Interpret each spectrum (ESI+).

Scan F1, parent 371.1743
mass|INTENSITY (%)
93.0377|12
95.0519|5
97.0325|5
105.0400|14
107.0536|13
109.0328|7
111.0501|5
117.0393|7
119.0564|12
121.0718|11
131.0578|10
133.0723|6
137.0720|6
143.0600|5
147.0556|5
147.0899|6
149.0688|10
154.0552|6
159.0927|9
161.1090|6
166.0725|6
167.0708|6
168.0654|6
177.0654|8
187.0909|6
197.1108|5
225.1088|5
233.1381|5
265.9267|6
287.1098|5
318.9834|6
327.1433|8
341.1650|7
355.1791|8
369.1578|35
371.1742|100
Fragments with one fitting formula: 168.0654 C8H10NO3+, 167.0708 C9H11O3+, 166.0725 C6H8N5O+, 143.0600 C9H7N2+. Eluted at 1.2 min.

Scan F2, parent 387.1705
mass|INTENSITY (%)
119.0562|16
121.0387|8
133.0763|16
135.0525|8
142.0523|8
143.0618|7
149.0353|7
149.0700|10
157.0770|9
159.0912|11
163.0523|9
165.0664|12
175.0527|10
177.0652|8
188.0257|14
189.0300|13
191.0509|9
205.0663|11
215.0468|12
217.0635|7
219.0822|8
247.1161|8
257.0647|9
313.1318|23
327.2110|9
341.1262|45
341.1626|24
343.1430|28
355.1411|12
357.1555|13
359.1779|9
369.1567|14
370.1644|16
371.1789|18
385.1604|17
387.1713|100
Best ion formula, uncertain: C24H23N2O3+. This ion alone may not settle the call. Eluted at 1.2 min.

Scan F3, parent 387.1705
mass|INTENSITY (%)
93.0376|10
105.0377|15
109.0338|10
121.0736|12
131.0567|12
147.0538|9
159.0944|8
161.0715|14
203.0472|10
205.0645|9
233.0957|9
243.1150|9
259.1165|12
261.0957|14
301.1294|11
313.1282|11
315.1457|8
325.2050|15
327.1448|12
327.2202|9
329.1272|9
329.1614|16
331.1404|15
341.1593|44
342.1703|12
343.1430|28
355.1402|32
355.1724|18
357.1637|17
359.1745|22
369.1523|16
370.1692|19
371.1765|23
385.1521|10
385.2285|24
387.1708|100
Neutral losses: CO to 359.1745. Eluted at 1.4 min.

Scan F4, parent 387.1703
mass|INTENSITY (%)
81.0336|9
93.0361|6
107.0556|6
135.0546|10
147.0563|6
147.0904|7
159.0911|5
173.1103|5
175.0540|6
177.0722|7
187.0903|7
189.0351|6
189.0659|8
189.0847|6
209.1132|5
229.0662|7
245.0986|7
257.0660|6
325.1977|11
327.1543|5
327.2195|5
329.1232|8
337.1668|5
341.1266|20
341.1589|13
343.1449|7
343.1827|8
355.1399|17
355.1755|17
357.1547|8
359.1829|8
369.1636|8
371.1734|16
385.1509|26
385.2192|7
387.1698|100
Fragments with one fitting formula: 81.0336 C5H5O+. Eluted at 1.3 min.

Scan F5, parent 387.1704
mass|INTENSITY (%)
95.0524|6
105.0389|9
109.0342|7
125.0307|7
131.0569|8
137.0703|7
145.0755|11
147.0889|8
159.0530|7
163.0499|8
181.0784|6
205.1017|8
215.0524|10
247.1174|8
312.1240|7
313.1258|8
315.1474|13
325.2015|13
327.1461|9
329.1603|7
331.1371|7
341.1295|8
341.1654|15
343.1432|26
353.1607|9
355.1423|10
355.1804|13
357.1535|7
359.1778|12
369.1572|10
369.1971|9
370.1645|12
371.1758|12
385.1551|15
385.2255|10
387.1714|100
Neutral losses: CH4O to 355.1423, CH2O2 to 341.1654. Fragments with one fitting formula: 145.0755 C9H9N2+. Candidate ion formulas, none certain: C15H33O7P2+ (43% of fragment height). Eluted at 1.2 min.

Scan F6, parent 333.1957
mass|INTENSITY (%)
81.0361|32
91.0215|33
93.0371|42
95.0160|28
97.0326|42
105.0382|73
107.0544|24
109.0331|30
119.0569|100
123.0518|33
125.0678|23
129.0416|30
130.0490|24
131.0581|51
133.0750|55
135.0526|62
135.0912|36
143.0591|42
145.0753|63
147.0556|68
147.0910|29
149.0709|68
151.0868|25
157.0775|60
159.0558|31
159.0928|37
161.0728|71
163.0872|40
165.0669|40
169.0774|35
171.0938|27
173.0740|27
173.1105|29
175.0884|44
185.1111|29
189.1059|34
Fragments with one fitting formula: 151.0868 C8H11N2O+, 135.0912 C8H11N2+. Eluted at 1.4 min.

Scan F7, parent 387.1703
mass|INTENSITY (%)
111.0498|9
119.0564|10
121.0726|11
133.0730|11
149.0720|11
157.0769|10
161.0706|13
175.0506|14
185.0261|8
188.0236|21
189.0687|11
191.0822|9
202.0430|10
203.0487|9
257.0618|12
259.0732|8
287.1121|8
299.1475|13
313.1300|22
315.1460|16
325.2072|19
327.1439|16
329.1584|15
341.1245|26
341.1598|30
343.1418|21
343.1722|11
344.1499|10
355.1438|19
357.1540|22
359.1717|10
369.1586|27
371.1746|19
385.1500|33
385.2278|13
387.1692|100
Neutral losses: H2O to 369.1586, CH4O to 355.1438. Eluted at 1.4 min.

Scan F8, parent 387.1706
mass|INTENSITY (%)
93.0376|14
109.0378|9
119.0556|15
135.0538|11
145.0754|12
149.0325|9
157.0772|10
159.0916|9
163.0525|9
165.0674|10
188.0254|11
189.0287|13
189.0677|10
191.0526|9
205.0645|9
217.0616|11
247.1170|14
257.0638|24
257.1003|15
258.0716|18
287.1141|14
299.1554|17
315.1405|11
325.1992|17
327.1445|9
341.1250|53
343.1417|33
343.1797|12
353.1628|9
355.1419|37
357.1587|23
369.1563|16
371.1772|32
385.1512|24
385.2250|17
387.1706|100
Best ion formula, uncertain: C24H23N2O3+. This ion alone may not settle the call. Eluted at 1.1 min.

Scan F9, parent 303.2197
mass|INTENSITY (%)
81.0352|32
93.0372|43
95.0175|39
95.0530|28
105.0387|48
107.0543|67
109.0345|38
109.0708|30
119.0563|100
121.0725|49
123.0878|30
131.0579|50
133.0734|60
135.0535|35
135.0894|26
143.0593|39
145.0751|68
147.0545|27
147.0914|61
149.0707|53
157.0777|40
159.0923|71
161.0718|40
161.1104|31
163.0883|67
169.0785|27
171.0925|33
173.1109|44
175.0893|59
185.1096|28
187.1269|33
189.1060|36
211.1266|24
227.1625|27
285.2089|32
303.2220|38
Neutral losses: H2O to 285.2089. Eluted at 1.3 min.

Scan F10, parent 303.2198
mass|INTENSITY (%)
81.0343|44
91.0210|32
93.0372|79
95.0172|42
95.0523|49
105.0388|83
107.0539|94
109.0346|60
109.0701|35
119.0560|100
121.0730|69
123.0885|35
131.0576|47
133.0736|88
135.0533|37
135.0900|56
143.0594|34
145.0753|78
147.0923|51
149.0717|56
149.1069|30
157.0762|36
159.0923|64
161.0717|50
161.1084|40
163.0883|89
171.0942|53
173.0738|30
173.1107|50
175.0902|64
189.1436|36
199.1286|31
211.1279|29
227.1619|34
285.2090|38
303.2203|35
Neutral losses: H2O to 285.2090. Eluted at 1.4 min.

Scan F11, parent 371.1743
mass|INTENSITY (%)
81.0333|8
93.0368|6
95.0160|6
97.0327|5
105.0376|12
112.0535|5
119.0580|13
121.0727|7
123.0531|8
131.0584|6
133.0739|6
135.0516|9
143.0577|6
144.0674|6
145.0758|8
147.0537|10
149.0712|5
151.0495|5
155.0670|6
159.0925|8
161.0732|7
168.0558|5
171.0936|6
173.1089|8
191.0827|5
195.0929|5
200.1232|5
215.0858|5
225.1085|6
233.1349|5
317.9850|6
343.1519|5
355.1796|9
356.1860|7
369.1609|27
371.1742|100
Fragments with one fitting formula: 168.0558 C10H6N3+, 145.0758 C9H9N2+, 81.0333 C5H5O+. Eluted at 1.2 min.

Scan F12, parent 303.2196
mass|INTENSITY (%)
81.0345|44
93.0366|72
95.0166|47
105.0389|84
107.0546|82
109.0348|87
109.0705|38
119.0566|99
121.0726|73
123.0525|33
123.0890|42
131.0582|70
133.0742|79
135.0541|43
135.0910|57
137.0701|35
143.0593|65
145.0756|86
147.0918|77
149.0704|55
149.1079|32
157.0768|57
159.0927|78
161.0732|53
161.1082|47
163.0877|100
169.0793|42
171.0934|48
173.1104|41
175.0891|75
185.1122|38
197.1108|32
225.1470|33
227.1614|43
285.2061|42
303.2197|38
Fragments with one fitting formula: 149.1079 C9H13N2+. Eluted at 1.3 min.

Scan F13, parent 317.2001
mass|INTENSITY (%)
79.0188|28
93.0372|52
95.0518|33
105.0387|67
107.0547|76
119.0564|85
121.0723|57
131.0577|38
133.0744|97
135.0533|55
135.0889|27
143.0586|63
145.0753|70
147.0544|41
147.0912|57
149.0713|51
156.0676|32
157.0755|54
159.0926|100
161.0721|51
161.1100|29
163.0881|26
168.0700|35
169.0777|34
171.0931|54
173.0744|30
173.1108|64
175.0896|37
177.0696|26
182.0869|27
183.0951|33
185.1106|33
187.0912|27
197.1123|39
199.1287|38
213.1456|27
Unassigned. Eluted at 1.1 min.

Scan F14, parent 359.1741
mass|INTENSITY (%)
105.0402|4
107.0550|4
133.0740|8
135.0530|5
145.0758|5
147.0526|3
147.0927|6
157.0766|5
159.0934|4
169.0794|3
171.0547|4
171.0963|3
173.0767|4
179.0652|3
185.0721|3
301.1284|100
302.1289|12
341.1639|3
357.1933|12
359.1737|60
Reads as metal adduct ion. Eluted at 1.1 min.

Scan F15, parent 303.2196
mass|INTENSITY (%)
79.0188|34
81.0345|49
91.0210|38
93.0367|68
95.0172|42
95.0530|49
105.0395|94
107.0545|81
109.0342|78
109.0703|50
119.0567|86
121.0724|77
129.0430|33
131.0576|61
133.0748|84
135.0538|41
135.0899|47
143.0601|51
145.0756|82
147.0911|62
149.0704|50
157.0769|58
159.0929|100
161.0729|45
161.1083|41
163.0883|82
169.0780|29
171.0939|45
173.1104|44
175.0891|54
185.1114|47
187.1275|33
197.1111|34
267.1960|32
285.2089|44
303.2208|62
Neutral losses: H2O to 285.2089. Fragments with one fitting formula: 143.0601 C9H7N2+. Eluted at 1.3 min.

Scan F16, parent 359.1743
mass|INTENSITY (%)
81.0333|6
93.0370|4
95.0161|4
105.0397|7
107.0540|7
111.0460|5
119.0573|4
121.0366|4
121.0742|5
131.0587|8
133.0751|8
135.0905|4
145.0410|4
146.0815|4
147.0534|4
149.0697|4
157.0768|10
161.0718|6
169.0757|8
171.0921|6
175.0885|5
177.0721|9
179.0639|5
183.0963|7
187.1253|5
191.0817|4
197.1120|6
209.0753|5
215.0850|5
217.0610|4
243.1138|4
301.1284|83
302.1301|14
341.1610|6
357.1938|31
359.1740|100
Reads as metal adduct ion. Eluted at 1.1 min.

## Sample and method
Organism or sample type: Sarcophyton glaucum
Acquired on: maXis
Material: soft coral tissue, dried
Method: C18 reverse phase, ESI positive, maXis
Genotype: clade D
Extract: dichloromethane-methanol (1:1)
Latitude and longitude as deposited: 7.54 N, 134.47 E
Title: Sarcophyton coral samples from Palau
MassIVE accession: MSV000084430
